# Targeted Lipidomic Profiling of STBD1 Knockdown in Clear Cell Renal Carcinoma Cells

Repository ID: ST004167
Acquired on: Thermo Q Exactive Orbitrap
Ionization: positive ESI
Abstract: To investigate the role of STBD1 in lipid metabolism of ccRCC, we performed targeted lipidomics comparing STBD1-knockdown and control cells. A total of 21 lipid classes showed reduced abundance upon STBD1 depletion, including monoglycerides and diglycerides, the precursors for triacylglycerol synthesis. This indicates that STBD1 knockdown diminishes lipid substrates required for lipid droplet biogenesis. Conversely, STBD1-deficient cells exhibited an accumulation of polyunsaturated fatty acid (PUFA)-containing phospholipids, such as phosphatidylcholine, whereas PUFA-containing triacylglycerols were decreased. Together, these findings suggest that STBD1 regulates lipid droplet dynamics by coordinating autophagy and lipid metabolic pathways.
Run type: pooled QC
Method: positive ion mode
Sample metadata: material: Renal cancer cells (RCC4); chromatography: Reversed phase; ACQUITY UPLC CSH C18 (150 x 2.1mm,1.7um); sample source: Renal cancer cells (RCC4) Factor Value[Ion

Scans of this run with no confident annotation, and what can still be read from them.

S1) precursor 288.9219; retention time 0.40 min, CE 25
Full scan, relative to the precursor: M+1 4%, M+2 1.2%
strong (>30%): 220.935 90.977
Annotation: Likely inorganic or metal-containing ion.

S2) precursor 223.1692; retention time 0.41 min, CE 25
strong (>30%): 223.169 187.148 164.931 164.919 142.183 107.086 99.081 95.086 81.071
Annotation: Composition C14H23O2+; not identified further. The spectrum may be mixed.
Ranked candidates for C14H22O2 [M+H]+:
- Rishitin, C=C(C)C1CCC2=C(C1)C(C)C(O)C(O)C2: 0.30
- 1-[2-(1-hydroxycyclohexyl)ethynyl]cyclohexan-1-ol, OC1(C#CC2(O)CCCCC2)CCCCC1: 0.13
- 13-ethyl-1-oxacyclotrideca-6,9-dien-2-one, CCC1CCC=CCC=CCCCC(=O)O1: 0.05
- other: 0.52
Annotated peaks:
- 81.071: C6H9+
- 95.086: C7H11+
- 99.081: C6H11O+
- 107.086: C8H11+
- 187.148: C14H19+ (loss of 2 H2O)
- 223.169: C14H23O2+ precursor

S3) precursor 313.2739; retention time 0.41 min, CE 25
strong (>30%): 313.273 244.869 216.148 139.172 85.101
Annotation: Ion formula probably C19H37O3+. This scan alone may not settle the call. Much of the strong signal is not assigned to this ion. The spectrum may be mixed.

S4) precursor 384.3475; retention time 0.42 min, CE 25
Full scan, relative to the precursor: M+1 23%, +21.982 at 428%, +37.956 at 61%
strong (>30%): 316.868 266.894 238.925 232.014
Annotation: Ion formula probably C23H46NO3+. Much of the strong signal is not assigned to this ion.

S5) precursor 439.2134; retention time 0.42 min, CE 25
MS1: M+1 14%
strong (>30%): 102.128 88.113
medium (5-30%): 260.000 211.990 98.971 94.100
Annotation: Small ions: 102.128 C6H16N+, 88.113 C5H14N+. No formula scored well. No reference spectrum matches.

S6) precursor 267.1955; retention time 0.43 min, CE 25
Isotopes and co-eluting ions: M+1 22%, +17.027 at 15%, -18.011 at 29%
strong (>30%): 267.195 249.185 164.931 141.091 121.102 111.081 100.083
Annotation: Ion formula probably C16H27O3+.
Ranked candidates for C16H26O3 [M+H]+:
- CC1=CC(C)C(O)C(C)C=CCCCCC(=O)OC1: 0.07
- other: 0.93
Annotated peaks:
- 111.081: C7H11O+
- 121.102: C9H13+
- 141.091: C8H13O2+
- 249.185: C16H25O2+ (loss of H2O)
- 267.195: C16H27O3+ precursor

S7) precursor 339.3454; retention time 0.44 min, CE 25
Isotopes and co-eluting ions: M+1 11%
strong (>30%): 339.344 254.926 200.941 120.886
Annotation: Composition C22H44NO+; not identified further. What was isolated is the M+1 isotope of that ion.

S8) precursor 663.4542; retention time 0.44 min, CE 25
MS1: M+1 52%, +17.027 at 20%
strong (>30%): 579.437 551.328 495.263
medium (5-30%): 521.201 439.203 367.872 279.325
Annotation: Composition C42H64O4P+; not identified further. This scan alone may not settle the call.

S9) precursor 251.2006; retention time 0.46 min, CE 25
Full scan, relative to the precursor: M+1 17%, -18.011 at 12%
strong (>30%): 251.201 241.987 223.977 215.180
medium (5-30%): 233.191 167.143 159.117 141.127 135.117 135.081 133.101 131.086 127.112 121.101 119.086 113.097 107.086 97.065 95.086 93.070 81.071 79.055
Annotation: Composition C16H27O2+; not identified further.
Annotated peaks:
- 79.055: C6H7+
- 81.071: C6H9+
- 93.070: C7H9+
- 95.086: C7H11+
- 97.065: C6H9O+
- 107.086: C8H11+
- 113.097: C7H13O+
- 119.086: C9H11+
- 121.101: C9H13+
- 127.112: C8H15O+
- 131.086: C10H11+
- 133.101: C10H13+
- 135.081: C9H11O+
- 135.117: C10H15+
- 141.127: C9H17O+
- 215.180: C16H23+ (loss of 2 H2O)
- 233.191: C16H25O+ (loss of H2O)
- 251.201: C16H27O2+ precursor

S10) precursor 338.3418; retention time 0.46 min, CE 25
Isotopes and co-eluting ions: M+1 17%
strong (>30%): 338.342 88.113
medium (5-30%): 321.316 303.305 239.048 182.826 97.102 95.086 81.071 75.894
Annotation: Probably FA 22:1 amide, C22H43NO, as [M+H]+.
Annotated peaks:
- 81.071: C6H9+
- 88.113: C5H14N+
- 95.086: C7H11+
- 97.102: C7H13+
- 321.316: C22H41O+ (loss of NH3)
- 338.342: C22H44NO+ precursor

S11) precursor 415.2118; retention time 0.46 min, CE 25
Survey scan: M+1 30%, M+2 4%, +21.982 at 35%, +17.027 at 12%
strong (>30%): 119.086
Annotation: Ion formula probably C24H31O6+.
Ranked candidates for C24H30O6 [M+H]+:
- Dimethyldibenzylidene sorbitol, Cc1ccc(C2OC3COC(c4ccc(C)c(C)c4)OC3C(C(O)CO)O2)cc1C: 0.30
- CCc1ccc(C2OC3COC(c4ccc(CC)cc4)OC3C(C(O)CO)O2)cc1: 0.06
- other: 0.64
Annotated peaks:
- 119.086: C9H11+

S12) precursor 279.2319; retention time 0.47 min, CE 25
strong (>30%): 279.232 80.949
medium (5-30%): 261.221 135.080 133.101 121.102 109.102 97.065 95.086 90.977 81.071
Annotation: Composition C18H31O2+; not identified further. The spectrum may be mixed.

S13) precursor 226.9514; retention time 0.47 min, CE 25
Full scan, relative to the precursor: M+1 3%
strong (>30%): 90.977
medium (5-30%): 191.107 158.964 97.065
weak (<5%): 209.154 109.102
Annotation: Likely salt cluster ion: C3HO4F3Na3+.

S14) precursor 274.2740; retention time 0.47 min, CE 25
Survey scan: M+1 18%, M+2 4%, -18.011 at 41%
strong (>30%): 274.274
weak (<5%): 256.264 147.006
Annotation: Ion formula probably C16H36NO2+. This scan alone may not settle the call.
Ranked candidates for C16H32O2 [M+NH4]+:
- Palmitic acid, CCCCCCCCCCCCCCCC(=O)O: 0.30
- Ethyl myristate, CCCCCCCCCCCCCC(=O)OCC: 0.04
- other: 0.66
Annotated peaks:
- 256.264: C16H34NO+ (loss of H2O)
- 274.274: C16H36NO2+ precursor

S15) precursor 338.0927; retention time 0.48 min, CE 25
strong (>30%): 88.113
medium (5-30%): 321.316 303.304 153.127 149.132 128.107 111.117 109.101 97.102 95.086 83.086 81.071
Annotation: Small ions: 111.117 C8H15+, 109.101 C8H13+, 97.102 C7H13+, 95.086 C7H11+, 88.113 C5H14N+, 83.086 C6H11+, 81.071 C6H9+. No formula scored well. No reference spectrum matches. The spectrum may be mixed.

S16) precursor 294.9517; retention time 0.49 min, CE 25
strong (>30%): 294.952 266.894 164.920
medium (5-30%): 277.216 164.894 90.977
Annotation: Likely inorganic or metal-containing ion. The spectrum may be mixed.

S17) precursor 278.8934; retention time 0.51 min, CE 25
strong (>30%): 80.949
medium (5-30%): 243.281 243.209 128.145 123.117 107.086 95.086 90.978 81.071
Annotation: Likely inorganic or metal-containing ion. This scan alone may not settle the call. The spectrum may be mixed.

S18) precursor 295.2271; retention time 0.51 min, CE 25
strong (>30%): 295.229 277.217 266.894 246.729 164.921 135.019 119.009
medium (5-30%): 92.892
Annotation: Ion formula probably C18H31O3+. This scan alone may not settle the call. Much of the strong signal is not assigned to this ion. The spectrum may be mixed.

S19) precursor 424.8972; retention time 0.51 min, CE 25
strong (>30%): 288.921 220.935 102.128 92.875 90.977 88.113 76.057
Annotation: Likely inorganic or metal-containing ion. The spectrum may be mixed.

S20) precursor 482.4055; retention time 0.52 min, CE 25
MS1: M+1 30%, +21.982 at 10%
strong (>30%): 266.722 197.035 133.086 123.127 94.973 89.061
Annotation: Ion C25H56NO7+, likely [M+NH4]+ of C25H52O7; structure open. Likely class: Organooxygen compounds. This scan alone may not settle the call.
Ranked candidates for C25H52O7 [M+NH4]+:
- CCCCCCCCCCCCCOCCOCCOCCOCCOCCOCCO: 0.23
- CCCCCCCCCCCC(C)OCCOCCOCCOCCOCCOCCO (in silico): 0.05
- other: 0.72

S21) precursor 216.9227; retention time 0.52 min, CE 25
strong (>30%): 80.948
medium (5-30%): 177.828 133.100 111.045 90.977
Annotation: Likely inorganic or metal-containing ion. The spectrum may be mixed.

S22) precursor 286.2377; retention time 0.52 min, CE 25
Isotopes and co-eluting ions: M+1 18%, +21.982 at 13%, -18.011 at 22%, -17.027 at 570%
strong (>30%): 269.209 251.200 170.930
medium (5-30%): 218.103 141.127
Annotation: Ion formula probably C16H32NO3+.
